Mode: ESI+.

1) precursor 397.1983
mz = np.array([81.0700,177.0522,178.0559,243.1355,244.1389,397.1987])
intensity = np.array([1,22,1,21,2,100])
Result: Ion C22H30NaO5+, likely [M+Na]+ of C22H30O5; structure open. Retention 328 s.
Annotated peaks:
- 81.0700 C6H9+
- 177.0522 C8H10NaO3+
- 243.1355 C14H20NaO2+ loss of C8H10O3
- 397.1987 C22H30NaO5+ (precursor)

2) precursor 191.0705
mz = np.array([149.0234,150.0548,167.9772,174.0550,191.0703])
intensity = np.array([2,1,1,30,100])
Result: Ion formula C11H11O3+; adduct and structure open. This scan alone may not settle the call. Retention 325 s.

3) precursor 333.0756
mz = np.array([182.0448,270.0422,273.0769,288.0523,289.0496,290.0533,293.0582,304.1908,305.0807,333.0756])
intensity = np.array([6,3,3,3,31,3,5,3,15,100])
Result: Ion C20H13O5+, likely [M+H]+ of C20H12O5; structure open. Retention 324 s.
Annotated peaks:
- 305.0807 C19H13O4+ loss of CO
- 333.0756 C20H13O5+ (precursor)
Chance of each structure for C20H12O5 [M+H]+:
- O=C1CCC(O)=c2c1c(O)cc1c3ccc(O)c4c3-c(ccc4=O)c21 22%
- 1,4,9-trihydroxy-1,2-dihydroperylene-3,10-dione, O=c1ccc2c3c(c4ccc(O)c5c(=O)ccc2c45)C(O)CC(O)=c13 11%
- something else 67%

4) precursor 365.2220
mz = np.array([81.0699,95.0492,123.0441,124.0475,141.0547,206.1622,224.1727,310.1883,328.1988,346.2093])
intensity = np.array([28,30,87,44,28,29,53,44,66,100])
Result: By mass alone: 141.0547 C7H9O3+, 123.0441 C7H7O2+, 95.0492 C6H7O+, 81.0699 C6H9+. No formula scored well. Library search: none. Retention 324 s.

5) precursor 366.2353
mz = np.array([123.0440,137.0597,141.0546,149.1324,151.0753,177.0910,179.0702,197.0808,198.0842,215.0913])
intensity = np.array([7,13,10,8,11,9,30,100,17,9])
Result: Ion C21H33O5+, likely [M+H]+ of C21H32O5; structure open. What was isolated is the M+1 isotope of that ion. Retention 327 s.

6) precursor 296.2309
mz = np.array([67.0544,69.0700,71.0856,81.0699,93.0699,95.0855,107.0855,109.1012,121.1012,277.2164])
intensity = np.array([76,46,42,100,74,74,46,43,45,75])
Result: Tentative composition C18H31O3+. What was isolated is the M+1 isotope of that ion. Retention 330 s.

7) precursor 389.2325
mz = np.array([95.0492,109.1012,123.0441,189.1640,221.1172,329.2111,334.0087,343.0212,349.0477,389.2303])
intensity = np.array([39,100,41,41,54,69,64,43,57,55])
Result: Ion C23H33O5+, likely [M+H]+ of C23H32O5; structure open. Likely class: Prenol lipids. Retention 330 s.
Annotated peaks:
- 95.0492 C6H7O+
- 109.1012 C8H13+
- 123.0441 C7H7O2+
- 189.1640 C14H21+
- 221.1172 C13H17O3+ loss of C10H16O2
- 329.2111 C21H29O3+ loss of C2H4O2
- 389.2303 C23H33O5+ (precursor)
Chance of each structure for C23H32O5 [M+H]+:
- Tricycloalternarene b, CC(=O)OCC(C)=CCCC(C)C1=CCC2(C)OC3=C(CC12)C(=O)C(O)CC3 11%
- CC(=O)OC(C)(C)C=CCC(C)C1=CCC2(C)OC3=C(CC12)C(=O)C(O)CC3 (in silico) 4%
- CC(=O)OCC(C)=CCCC(C)C1=CCC2(C)OC3=C(CC12)C(=O)CCC3O (in silico) 4%
- something else 81%

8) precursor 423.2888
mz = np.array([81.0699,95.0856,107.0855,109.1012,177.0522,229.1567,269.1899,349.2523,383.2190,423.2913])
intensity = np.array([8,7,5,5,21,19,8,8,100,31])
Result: Tentative composition C28H39O3+. This scan alone may not settle the call. Some main peaks are unassigned, so the spectrum may be mixed. Retention 337 s.

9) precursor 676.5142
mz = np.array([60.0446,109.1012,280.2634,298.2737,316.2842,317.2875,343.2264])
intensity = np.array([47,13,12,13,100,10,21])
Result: Ranked ion formulas (unconfirmed): C40H70NO7+ 0.90. Top candidate: [M+H]+ of C40H69NO7. Under C40H70NO7+: assigned ions: 343.2264 C22H31O3+, 316.2842 C18H38NO3+, 298.2737 C18H36NO2+, 280.2634 C18H34NO+, 109.1012 C8H13+, 60.0446 C2H6NO+. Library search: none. Retention 337 s.

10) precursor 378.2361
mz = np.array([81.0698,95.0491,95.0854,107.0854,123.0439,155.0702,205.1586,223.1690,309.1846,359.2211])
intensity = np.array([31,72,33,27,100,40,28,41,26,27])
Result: By mass alone: 155.0702 C8H11O3+, 123.0439 C7H7O2+, 107.0854 C8H11+, 95.0854 C7H11+, 95.0491 C6H7O+, 81.0698 C6H9+. Ranked ion formulas (unconfirmed): C18H33N3NaO4+ 0.11. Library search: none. Retention 338 s.

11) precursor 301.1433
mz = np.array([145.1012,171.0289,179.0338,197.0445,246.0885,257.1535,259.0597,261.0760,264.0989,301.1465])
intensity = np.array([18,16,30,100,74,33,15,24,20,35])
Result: Tentative composition C18H21O4+. Retention 340 s.
Annotated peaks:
- 145.1012 C11H13+ loss of C7H8O4
- 179.0338 C9H7O4+ loss of C9H14
- 246.0885 C14H14O4+•
- 257.1535 C17H21O2+ loss of CO2
- 301.1465 C18H21O4+ (precursor)

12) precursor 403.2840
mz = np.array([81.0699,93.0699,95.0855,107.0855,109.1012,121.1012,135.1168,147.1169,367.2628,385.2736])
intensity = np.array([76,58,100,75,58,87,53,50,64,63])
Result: [M+H]+ of C25H38O4; best candidate, uncertain: terpestacin, CC1=CCC2(C)C(=O)C(O)=C(C(C)CO)C2CC=C(C)C(O)CCC(C)=CCC1. Retention 334 s.
Annotated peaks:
- 81.0699 C6H9+
- 93.0699 C7H9+
- 95.0855 C7H11+
- 107.0855 C8H11+
- 109.1012 C8H13+
- 135.1168 C10H15+
- 147.1169 C11H15+
- 367.2628 C25H35O2+ loss of 2 H2O
- 385.2736 C25H37O3+ loss of H2O
Chance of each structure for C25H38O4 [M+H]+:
- terpestacin, CC1=CCC2(C)C(=O)C(O)=C(C(C)CO)C2CC=C(C)C(O)CCC(C)=CCC1 51%
- something else 49%

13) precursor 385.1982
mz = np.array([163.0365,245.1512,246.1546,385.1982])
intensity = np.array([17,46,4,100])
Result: Ion C21H30NaO5+, likely [M+Na]+ of C21H30O5; structure open. Retention 323 s.
Annotated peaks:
- 163.0365 C7H8NaO3+
- 245.1512 C14H22NaO2+ loss of C7H8O3
- 385.1982 C21H30NaO5+ (precursor)
Chance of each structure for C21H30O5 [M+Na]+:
- Talarolutin A, CC1CC(=O)C2=C(O1)OC1(C)CCC3C(C)(C)C(O)CC(=O)C3(C)C1C2 6%
- CC1CC(=O)C2=C(O1)OC1(C)CCC3(O)C(C)(C)CCC(=O)C3(C)C1C2 4%
- something else 90%

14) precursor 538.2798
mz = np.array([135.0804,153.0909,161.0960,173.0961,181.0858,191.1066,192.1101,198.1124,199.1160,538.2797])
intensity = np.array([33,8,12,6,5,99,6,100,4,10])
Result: Ranked ion formulas (unconfirmed): C31H40NO7+ 0.88. Under C31H40NO7+: fragments: 198.1124 C10H16NO3+, 191.1066 C12H15O2+, 181.0858 C10H13O3+, 173.0961 C12H13O+, 161.0960 C11H13O+, 153.0909 C9H13O2+, 135.0804 C9H11O+. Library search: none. Retention 339 s.

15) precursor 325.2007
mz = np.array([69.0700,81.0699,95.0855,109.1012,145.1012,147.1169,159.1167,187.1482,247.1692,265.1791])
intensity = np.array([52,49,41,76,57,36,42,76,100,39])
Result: Ion C18H29O5+, likely [M+H]+ of C18H28O5; structure open. Retention 331 s.
Annotated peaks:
- 69.0700 C5H9+
- 81.0699 C6H9+
- 95.0855 C7H11+
- 109.1012 C8H13+
- 145.1012 C11H13+ loss of C7H16O5
- 147.1169 C11H15+ loss of C7H14O5
- 159.1167 C12H15+ loss of C6H14O5
- 187.1482 C14H19+ loss of C4H10O5
- 247.1692 C16H23O2+ loss of C2H6O3
- 265.1791 C16H25O3+ loss of C2H4O2

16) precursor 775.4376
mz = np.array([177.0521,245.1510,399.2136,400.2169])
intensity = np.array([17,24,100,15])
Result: Ion C44H64NaO10+, likely [2M+Na]+ of C22H32O5; structure open. Likely class: Prenol lipids. This ion alone may not settle the call. Retention 340 s.
Annotated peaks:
- 177.0521 C8H10NaO3+
- 245.1510 C14H22NaO2+
- 399.2136 C22H32NaO5+

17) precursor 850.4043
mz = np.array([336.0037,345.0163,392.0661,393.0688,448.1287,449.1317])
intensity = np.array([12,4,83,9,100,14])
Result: Tentative composition C46H60NO14+. This ion alone may not settle the call. Retention 333 s.

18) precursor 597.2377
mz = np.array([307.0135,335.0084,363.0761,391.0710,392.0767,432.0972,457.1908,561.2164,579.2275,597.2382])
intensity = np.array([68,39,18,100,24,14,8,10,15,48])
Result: Neutral losses: H2O to 579.2275. Ranked ion formulas (unconfirmed): C30H37N4O7S+ 0.19. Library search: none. Retention 329 s.

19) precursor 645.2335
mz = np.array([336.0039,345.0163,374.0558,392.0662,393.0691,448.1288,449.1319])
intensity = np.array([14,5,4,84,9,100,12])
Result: Tentative composition C33H39O13+. What was isolated is the M+2 isotope of that ion. Retention 334 s.

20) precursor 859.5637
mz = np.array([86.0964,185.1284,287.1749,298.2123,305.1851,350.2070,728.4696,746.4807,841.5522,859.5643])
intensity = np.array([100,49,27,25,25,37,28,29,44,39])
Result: Neutral losses: H2O to 841.5522. By mass alone: 86.0964 C5H12N+. No formula scored well. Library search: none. Retention 339 s.

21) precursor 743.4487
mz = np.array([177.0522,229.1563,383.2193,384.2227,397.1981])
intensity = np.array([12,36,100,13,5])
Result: Tentative composition C44H64NaO8+. Retention 336 s.
Annotated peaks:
- 177.0522 C8H10NaO3+
- 229.1563 C14H22NaO+
- 383.2193 C22H32NaO4+
- 397.1981 C22H30NaO5+

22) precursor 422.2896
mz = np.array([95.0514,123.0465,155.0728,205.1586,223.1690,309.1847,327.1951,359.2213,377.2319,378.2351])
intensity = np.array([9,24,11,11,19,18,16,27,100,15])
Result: Ion C24H40NO5+, likely [M+NH4]+ of C24H36O5; structure open. Retention 340 s.
Annotated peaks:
- 155.0728 C11H9N+•
- 205.1586 C14H21O+
- 223.1690 C14H23O2+ loss of C10H17NO3
- 309.1847 C21H25O2+ loss of C3H15NO3
- 327.1951 C21H27O3+ loss of C3H13NO2
- 359.2213 C22H31O4+ loss of C2H9NO
- 377.2319 C22H33O5+ loss of C2H7N

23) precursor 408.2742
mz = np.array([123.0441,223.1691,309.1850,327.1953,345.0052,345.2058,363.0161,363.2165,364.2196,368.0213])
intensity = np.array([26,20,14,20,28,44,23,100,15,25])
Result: Tentative composition C23H38NO5+. Retention 323 s.
Annotated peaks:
- 123.0441 C7H7O2+
- 223.1691 C14H23O2+ loss of C9H15NO3
- 309.1850 C21H25O2+ loss of C2H13NO3
- 327.1953 C21H27O3+ loss of C2H11NO2
- 345.2058 C21H29O4+ loss of C2H9NO
- 363.2165 C21H31O5+ loss of C2H7N

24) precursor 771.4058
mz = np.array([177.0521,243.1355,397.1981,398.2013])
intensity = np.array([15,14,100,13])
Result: Tentative composition C44H60NaO10+. Retention 334 s.
Annotated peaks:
- 177.0521 C8H10NaO3+
- 243.1355 C14H20NaO2+
- 397.1981 C22H30NaO5+

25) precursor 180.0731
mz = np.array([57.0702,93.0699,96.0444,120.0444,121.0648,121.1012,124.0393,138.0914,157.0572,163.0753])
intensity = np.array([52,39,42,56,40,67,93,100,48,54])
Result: By mass alone: 96.0444 C5H6NO+, 57.0702 C4H9+. No formula scored well. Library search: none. Retention 326 s.

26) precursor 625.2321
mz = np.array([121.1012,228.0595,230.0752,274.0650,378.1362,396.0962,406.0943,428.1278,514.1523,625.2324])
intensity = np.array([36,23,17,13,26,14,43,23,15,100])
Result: No formula scored well. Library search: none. Retention 334 s.

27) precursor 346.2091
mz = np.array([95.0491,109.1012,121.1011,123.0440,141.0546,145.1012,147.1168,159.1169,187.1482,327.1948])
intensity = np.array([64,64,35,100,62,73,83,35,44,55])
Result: Tentative composition C21H29O4+. What was isolated is the M+1 isotope of that ion. Retention 340 s.

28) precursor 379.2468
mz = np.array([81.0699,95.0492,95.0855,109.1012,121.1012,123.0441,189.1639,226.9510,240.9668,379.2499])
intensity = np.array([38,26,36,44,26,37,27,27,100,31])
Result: Tentative composition C22H35O5+. This scan alone may not settle the call. Retention 330 s.
Annotated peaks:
- 81.0699 C6H9+
- 95.0492 C6H7O+
- 95.0855 C7H11+
- 109.1012 C8H13+
- 123.0441 C7H7O2+
- 189.1639 C14H21+ loss of C8H14O5
- 379.2499 C22H35O5+ (precursor)

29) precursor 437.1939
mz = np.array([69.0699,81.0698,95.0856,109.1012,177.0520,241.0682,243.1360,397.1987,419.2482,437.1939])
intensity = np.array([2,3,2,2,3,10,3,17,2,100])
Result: Ion C24H30NaO6+, likely [M+Na]+ of C24H30O6; structure open. Retention 332 s.
Annotated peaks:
- 69.0699 C5H9+
- 81.0698 C6H9+
- 95.0856 C7H11+
- 109.1012 C8H13+
- 177.0520 C8H10NaO3+
- 241.0682 C9H14NaO6+ loss of C15H16
- 243.1360 C14H20NaO2+ loss of C10H10O4
- 437.1939 C24H30NaO6+ (precursor)

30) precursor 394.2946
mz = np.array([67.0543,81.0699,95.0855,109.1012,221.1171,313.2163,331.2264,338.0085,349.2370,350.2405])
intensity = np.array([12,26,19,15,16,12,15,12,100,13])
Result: Tentative composition C23H40NO4+. Retention 331 s.
Annotated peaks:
- 67.0543 C5H7+
- 81.0699 C6H9+
- 95.0855 C7H11+
- 109.1012 C8H13+
- 221.1171 C13H17O3+ loss of C10H23NO
- 313.2163 C21H29O2+ loss of C2H11NO2
- 331.2264 C21H31O3+ loss of C2H9NO
- 349.2370 C21H33O4+ loss of C2H7N

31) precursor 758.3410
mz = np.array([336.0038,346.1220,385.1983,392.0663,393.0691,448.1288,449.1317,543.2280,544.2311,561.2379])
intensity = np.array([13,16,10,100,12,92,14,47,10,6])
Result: Ranked ion formulas (unconfirmed): C43H49N3NaO8+ 0.08. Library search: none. Retention 328 s.

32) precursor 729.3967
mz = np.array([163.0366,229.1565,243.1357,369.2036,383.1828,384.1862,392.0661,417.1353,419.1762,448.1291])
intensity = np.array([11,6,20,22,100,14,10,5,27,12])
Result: Tentative composition C42H58NaO9+. This ion alone may not settle the call. Retention 322 s.
Annotated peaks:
- 163.0366 C7H8NaO3+
- 229.1565 C14H22NaO+
- 243.1357 C14H20NaO2+
- 369.2036 C21H30NaO4+
- 383.1828 C21H28NaO5+

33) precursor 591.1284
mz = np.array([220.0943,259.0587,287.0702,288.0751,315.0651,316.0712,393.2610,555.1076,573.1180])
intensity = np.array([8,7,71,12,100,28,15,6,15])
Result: Ion C34H23O10+, likely [M+H]+ of C34H22O10; structure open. Retention 329 s.
Annotated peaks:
- 287.0702 C19H11O3+
- 315.0651 C20H11O4+
- 555.1076 C34H19O8+ loss of 2 H2O
- 573.1180 C34H21O9+ loss of H2O

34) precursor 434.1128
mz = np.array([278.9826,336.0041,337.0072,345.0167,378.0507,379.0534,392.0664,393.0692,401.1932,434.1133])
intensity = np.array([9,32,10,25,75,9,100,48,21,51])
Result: Neutral losses: C3H6 to 392.0664, C4H8 to 378.0507. No formula scored well. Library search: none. Retention 325 s.

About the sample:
Organism: Alternaria
Instrument: Q Exactive
Preparation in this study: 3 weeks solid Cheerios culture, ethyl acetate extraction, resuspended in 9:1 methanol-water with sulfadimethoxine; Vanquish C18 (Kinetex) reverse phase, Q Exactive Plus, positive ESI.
Time: 3 weeks
Material: fungal culture extract
Extract: ethyl acetate
Method: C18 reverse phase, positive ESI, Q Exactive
Title: Chemical and Genetic Fungal Diversity
Keywords: LCMS, ALTERNARIA
